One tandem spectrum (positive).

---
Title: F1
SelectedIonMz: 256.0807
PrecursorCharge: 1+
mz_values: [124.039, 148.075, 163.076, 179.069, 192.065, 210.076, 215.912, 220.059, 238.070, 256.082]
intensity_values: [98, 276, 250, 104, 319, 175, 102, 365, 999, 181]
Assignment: Precursor loses H2O to 238.070, CH2O2 to 210.076, CH2O2 + H2O to 192.065. Ion C11H14NO6+, likely [M+H]+ of C11H13NO6; structure open. (p = 0.88). It comes off at 2.3 min.
Candidates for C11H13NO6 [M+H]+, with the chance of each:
  O=Cc1ccc(CO)n1C(CCC(=O)O)C(=O)O (in silico) (0.13)
  not listed (0.87)

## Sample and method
Listed for the study as a whole: Bacteria, Fungi
MS platform: Q Exactive Plus
Setting: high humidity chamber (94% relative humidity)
Material: building material coupon swab
Study: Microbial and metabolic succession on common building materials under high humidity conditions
Keywords: metabolomics, built environment
